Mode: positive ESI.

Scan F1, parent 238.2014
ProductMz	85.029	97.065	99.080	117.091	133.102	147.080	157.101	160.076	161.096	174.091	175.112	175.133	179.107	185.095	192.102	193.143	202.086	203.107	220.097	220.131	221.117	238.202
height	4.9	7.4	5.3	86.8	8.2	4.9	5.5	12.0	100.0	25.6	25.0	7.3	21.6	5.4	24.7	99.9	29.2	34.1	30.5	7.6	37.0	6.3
Tentative composition C11H28NO4+. A better scan would help confirm this. Retention time: 3.5 min.

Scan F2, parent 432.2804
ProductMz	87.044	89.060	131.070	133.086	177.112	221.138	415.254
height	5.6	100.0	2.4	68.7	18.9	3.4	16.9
annotation	C4H7O2+	C4H9O2+ (piece *CCOCCO)	-	C6H13O3+ (piece *CCOCCOCCO)	C8H17O4+ (piece *CCOCCOCCOCCO)	-	C18H39O10+ (loss of NH3)
Likely Nonaethylene glycol, OCCOCCOCCOCCOCCOCCOCCOCCOCCO (C18H38O10, [M+NH4]+). Class: Organooxygen compounds. Confidence 0.88. Retention time: 3.9 min.
Structure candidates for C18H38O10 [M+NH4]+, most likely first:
- Nonaethylene glycol, OCCOCCOCCOCCOCCOCCOCCOCCOCCO: 0.88
- something else: 0.12

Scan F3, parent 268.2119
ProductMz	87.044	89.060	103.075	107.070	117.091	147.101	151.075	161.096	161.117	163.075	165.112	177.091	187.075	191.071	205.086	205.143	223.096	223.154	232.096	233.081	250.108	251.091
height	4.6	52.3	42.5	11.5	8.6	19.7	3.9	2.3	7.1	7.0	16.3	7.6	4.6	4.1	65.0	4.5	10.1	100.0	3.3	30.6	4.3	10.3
annotation	C4H7O2+	C4H9O2+	C5H11O2+	C4H11O3+	C6H13O2+	C7H15O3+	-	-	-	-	C7H17O4+	-	-	-	-	C10H21O4+ (loss of C2H9NO)	-	C10H23O5+ (loss of C2H7N)	-	-	-	-
Likely formula C12H26O5 ([M+NH4]+, ion C12H30NO5+). Confidence 0.83. Retention time: 3.2 min.

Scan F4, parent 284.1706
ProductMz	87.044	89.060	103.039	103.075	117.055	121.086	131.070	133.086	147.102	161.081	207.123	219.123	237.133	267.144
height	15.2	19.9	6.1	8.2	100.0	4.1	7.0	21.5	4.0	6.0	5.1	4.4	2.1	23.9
annotation	C4H7O2+	C4H9O2+	C4H7O3+	C5H11O2+	C5H9O3+	-	C6H11O3+	C6H13O3+	C7H15O3+	-	C9H19O5+ (loss of C2H7NO2)	C10H19O5+ (loss of CH7NO2)	-	C11H23O7+ (loss of NH3)
[M+NH4]+ of C11H22O7; best candidate, uncertain: COC(=O)COCCOCCOCCOCCO. Confidence 0.69. Retention time: 3.4 min.
Structure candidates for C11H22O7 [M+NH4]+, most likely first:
- COC(=O)COCCOCCOCCOCCO: 0.69
- something else: 0.31

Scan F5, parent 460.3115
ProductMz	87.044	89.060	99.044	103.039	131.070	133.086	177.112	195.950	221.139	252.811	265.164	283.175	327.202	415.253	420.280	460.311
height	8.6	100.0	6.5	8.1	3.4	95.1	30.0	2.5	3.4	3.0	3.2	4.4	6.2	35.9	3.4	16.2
annotation	C4H7O2+	C4H9O2+	C5H7O2+	C4H7O3+	-	C6H13O3+	C8H17O4+	-	-	-	-	C12H27O7+	C14H31O8+	C18H39O10+ (loss of C2H7N)	-	C20H46NO10+ precursor
[M+NH4]+ of C20H42O10; best candidate, uncertain: PEG-10EO, CCOCCOCCOCCOCCOCCOCCOCCOCCOCCO. Confidence 0.54. Retention time: 3.9 min.
Structure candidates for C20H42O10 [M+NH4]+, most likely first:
- PEG-10EO, CCOCCOCCOCCOCCOCCOCCOCCOCCOCCO: 0.54
- something else: 0.46

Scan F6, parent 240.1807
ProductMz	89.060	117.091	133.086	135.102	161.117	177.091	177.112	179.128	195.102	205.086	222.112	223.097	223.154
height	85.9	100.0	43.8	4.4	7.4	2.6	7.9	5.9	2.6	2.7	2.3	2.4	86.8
annotation	C4H9O2+	C6H13O2+	-	C6H15O3+	C8H17O3+ (loss of C2H9NO2)	-	C8H17O4+ (loss of C2H9NO)	C8H19O4+ (loss of C2H7NO)	-	-	-	-	C10H23O5+ (loss of NH3)
[M+NH4]+ of C10H22O5; best candidate, uncertain: 3,6,9,12-Tetraoxatetradecan-1-ol, CCOCCOCCOCCOCCO. Class: Organooxygen compounds. Confidence 0.69. Retention time: 3.6 min.
Structure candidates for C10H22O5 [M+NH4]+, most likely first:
- 3,6,9,12-Tetraoxatetradecan-1-ol, CCOCCOCCOCCOCCO: 0.69
- something else: 0.31

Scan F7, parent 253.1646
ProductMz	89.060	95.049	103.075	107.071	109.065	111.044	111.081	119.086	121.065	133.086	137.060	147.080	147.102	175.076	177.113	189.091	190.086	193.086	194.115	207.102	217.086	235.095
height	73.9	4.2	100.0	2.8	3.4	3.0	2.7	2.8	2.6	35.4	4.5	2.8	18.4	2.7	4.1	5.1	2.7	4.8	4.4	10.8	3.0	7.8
annotation	C4H9O2+	C6H7O+	C5H11O2+ (piece *CCOCCOC)	-	-	-	-	-	-	C6H13O3+	C8H9O2+	-	C7H15O3+ (piece *CCOCCOCCOC)	-	C8H17O4+ (loss of C3H8O2)	-	-	-	-	-	-	-
Likely 2,5,8,11,14-Pentaoxahexadecan-16-ol, COCCOCCOCCOCCOCCO (C11H24O6, [M+H]+). Confidence 0.81. Retention time: 3.3 min.
Structure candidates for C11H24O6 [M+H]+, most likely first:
- 2,5,8,11,14-Pentaoxahexadecan-16-ol, COCCOCCOCCOCCOCCO: 0.81
- something else: 0.19

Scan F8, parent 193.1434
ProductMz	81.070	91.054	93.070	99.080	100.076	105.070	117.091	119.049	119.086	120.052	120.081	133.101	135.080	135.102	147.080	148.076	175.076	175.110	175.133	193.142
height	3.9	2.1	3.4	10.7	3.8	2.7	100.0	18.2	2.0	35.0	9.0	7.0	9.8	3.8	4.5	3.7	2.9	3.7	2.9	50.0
Low-mass fragments fit 120.081 C8H10N+, 117.091 C6H13O2+. Retention time: 3.5 min.

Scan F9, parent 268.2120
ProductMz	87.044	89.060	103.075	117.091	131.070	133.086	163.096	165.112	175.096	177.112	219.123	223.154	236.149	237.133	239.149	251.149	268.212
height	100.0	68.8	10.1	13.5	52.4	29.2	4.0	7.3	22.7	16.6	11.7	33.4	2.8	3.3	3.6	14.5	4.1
annotation	C4H7O2+	C4H9O2+	C5H11O2+	C6H13O2+	C6H11O3+	C6H13O3+	-	C7H17O4+	-	-	-	C10H23O5+ (loss of C2H7N)	-	-	-	-	C12H30NO5+ precursor
Likely formula C12H26O5 ([M+NH4]+, ion C12H30NO5+). Confidence 0.83. Retention time: 3.6 min.

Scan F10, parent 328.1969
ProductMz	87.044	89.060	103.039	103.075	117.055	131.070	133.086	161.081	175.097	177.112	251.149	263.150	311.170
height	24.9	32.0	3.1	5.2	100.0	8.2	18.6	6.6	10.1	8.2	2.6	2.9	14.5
annotation	C4H7O2+	C4H9O2+ (piece *CCOCCO)	-	C5H11O2+	C5H9O3+	C6H11O3+	C6H13O3+ (piece *CCOCCOCCO)	C7H13O4+	C8H15O4+	C8H17O4+ (piece *CCOCCOCCOCCO)	-	-	C13H27O8+ (loss of NH3)
Likely COC(=O)COCCOCCOCCOCCOCCO (C13H26O8, [M+NH4]+). Confidence 0.72. Retention time: 3.8 min.
Structure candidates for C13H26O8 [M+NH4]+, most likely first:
- COC(=O)COCCOCCOCCOCCOCCO: 0.72
- something else: 0.28

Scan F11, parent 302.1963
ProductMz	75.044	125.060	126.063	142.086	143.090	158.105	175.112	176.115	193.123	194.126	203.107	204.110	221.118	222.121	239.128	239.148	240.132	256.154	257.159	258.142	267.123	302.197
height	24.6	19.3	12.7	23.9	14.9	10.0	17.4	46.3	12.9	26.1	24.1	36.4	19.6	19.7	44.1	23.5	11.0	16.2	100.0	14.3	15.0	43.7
Tentative composition C15H28NO5+. This spectrum alone may not be enough to confirm it. Some main peaks are unassigned, so the spectrum may be mixed. Retention time: 4.0 min.

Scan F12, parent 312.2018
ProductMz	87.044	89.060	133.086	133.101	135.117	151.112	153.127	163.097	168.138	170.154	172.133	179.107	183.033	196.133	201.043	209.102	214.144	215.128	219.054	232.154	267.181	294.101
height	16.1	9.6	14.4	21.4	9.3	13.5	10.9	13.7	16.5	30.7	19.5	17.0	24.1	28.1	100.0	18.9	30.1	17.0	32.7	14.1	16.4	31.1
annotation	C4H7O2+	C4H9O2+	C6H13O3+	C10H13+	C10H15+	C10H15O+	C10H17O+	C7H15O4+	C10H18NO+	C10H20NO+	-	C11H15O2+	-	C11H18NO2+	-	C8H17O6+	C11H20NO3+ (loss of C2H10O4)	C11H19O4+ (loss of C2H11NO3)	-	C11H22NO4+ (loss of C2H8O3)	C12H27O6+ (loss of CH3NO)	-
The ion is C13H30NO7+. A better scan would help confirm this. Confidence 0.94. Retention time: 3.4 min.

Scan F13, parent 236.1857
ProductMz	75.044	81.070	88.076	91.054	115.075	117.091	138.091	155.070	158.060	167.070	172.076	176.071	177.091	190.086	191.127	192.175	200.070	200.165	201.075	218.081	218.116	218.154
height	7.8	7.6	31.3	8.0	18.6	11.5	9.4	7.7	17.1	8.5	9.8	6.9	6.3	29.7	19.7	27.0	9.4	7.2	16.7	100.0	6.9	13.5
Tentative composition C11H26NO4+. A better scan would help confirm this. Retention time: 3.2 min.

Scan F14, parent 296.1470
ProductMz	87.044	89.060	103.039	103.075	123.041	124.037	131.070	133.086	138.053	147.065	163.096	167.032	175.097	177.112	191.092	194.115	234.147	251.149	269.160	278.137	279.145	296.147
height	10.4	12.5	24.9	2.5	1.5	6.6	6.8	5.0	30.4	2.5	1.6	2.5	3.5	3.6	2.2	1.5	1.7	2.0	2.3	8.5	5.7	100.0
annotation	C4H7O2+	C4H9O2+	C4H7O3+	C5H11O2+	C5H8NaO2+	C4H7NNaO2+	C6H11O3+	C6H13O3+	C5H9NNaO2+	C6H11O4+	C7H15O4+	C6H8NaO4+	C8H15O4+	C8H17O4+	C8H15O5+	C9H17NNaO2+	C12H21NNaO2+ (loss of CH2O3)	-	-	C13H21NNaO4+ (loss of H2O)	-	C13H23NNaO5+ precursor
Tentative composition C13H23NNaO5+. Confidence 0.54. Retention time: 3.6 min.

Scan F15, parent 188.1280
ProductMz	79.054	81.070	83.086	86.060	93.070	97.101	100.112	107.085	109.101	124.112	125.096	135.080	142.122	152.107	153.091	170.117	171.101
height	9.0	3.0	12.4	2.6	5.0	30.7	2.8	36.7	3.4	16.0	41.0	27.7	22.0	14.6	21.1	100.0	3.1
annotation	C6H7+	-	C6H11+	-	C7H9+ (loss of C2H9NO3)	C7H13+ (loss of C2H5NO3)	-	C8H11+ (loss of CH7NO3)	-	C8H14N+ (loss of CH2O2 + H2O)	C8H13O+ (loss of CH5NO2)	C9H11O+ (loss of 2 H2O + NH3)	C8H16NO+ (loss of CH2O2)	C9H14NO+ (loss of 2 H2O)	C9H13O2+ (loss of H2O + NH3)	C9H16NO2+ (loss of H2O)	-
[M+H]+ of C9H17NO3; best candidate, uncertain: 9-amino-9-oxononanoic acid, NC(=O)CCCCCCCC(=O)O. Class: Fatty Acyls. Confidence 0.53. Retention time: 4.1 min.
Structure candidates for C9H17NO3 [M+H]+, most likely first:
- 9-amino-9-oxononanoic acid, NC(=O)CCCCCCCC(=O)O: 0.53
- 8-amino-7-oxononanoic acid, CC(N)C(=O)CCCCCC(=O)O: 0.07
- 8-amino-2-methyl-8-oxooctanoic acid, CC(CCCCCC(N)=O)C(=O)O: 0.05
- something else: 0.35

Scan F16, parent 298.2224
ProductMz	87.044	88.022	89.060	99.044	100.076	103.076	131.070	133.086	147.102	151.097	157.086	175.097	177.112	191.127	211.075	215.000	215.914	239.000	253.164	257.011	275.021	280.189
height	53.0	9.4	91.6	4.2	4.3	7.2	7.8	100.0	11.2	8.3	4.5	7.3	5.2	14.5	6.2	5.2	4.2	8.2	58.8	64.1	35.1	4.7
annotation	C4H7O2+	-	C4H9O2+	C5H7O2+	-	C5H11O2+	C6H11O3+	C6H13O3+	C7H15O3+	C6H15O4+	C8H13O3+	-	-	-	-	-	-	-	C11H25O6+ (loss of C2H7N)	-	-	-
Likely formula C13H28O6 ([M+NH4]+, ion C13H32NO6+). Class: Organooxygen compounds. Confidence 0.87. Retention time: 3.1 min.

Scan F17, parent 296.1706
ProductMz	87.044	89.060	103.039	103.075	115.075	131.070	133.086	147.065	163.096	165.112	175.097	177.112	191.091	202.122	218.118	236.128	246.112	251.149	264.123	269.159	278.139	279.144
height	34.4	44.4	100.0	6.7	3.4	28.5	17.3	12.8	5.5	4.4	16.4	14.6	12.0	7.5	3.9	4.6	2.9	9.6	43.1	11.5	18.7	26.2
annotation	C4H7O2+	C4H9O2+	C4H7O3+	C5H11O2+	-	C6H11O3+	C6H13O3+	C6H11O4+	C7H15O4+	C7H17O4+	C8H15O4+	C8H17O4+	C8H15O5+	-	-	-	-	C11H23O6+ (loss of CH3NO)	-	C11H25O7+ (loss of HCN)	-	C12H23O7+ (loss of NH3)
Likely formula C12H22O7 ([M+NH4]+, ion C12H26NO7+). Confidence 0.87. Retention time: 3.7 min.
Structure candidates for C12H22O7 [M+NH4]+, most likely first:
- 1,4,7,10,13,16-hexaoxacyclooctadecan-2-one, O=C1COCCOCCOCCOCCOCCO1: 0.31
- something else: 0.69

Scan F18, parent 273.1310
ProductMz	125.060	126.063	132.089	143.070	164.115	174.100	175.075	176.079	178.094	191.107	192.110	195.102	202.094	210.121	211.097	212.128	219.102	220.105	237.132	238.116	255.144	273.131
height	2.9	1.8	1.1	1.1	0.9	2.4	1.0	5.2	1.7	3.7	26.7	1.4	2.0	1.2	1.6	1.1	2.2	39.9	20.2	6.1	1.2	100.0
Tentative composition C11H22NaO6+. Another ion of the same compound would help confirm this. Retention time: 3.6 min.

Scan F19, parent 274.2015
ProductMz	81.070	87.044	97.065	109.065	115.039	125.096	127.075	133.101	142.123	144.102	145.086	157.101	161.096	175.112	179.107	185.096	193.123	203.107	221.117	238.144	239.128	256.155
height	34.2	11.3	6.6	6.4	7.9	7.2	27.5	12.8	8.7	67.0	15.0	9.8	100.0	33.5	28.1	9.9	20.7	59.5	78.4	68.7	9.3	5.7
annotation	C6H9+	C4H7O2+	C6H9O+	C7H9O+	C5H7O3+	C8H13O+	C7H11O2+	C10H13+	C8H16NO+	C7H14NO2+	C7H13O3+	C12H13+	C11H13O+	C12H15O+ (loss of C2H13NO3)	C11H15O2+ (loss of C3H13NO2)	-	C12H17O2+ (loss of C2H11NO2)	-	-	-	-	-
Tentative composition C14H28NO4+. Confidence 0.57. Retention time: 3.5 min.

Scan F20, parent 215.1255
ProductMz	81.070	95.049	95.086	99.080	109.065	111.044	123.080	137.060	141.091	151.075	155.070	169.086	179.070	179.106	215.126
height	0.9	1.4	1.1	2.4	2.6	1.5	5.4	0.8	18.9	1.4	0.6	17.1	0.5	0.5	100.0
annotation	C6H9+	C6H7O+	C7H11+	C6H11O+	C7H9O+	-	C8H11O+ (loss of CH9NaO3)	-	C8H13O2+ (loss of CH7NaO2)	-	-	-	-	-	C9H20NaO4+ precursor
Tentative composition C9H20NaO4+. Another ion of the same compound would help confirm this. Confidence 0.64. Retention time: 3.3 min.

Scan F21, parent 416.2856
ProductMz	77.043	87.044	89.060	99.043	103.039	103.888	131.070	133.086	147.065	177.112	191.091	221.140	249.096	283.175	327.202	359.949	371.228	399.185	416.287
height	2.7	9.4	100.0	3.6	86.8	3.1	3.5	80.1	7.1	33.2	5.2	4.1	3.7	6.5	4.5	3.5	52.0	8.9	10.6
annotation	-	C4H7O2+	C4H9O2+	-	C4H7O3+	-	-	C6H13O3+	C6H11O4+	C8H17O4+	C8H15O5+	-	-	C12H27O7+	C14H31O8+ (loss of C4H11NO)	-	C16H35O9+ (loss of C2H7N)	-	C18H42NO9+ precursor
Likely formula C18H38O9 ([M+NH4]+, ion C18H42NO9+). Class: Organooxygen compounds. Confidence 0.81. Retention time: 3.6 min.
Structure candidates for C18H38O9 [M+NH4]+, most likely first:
- 3,6,9,12,15,18,21,24-octaoxahexacosan-1-ol, CCOCCOCCOCCOCCOCCOCCOCCOCCO: 0.41
- something else: 0.59

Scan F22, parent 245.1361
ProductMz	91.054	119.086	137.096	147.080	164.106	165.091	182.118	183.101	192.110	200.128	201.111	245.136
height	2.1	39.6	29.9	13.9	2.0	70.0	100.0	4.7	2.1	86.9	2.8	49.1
The ion is C10H22NaO5+. Another ion of the same compound would help confirm this. Retention time: 3.4 min.

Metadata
Source given for the study: environmental samples
MS platform: Q Exactive
Preparation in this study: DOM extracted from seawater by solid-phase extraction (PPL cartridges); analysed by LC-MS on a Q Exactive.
Sample: setting: coral reef; method: Q Exactive LC-MS; material: coral reef seawater dissolved organic matter; extract: solid-phase extraction (PPL)
Study: DOM - Curacao Coral Reef
Keywords: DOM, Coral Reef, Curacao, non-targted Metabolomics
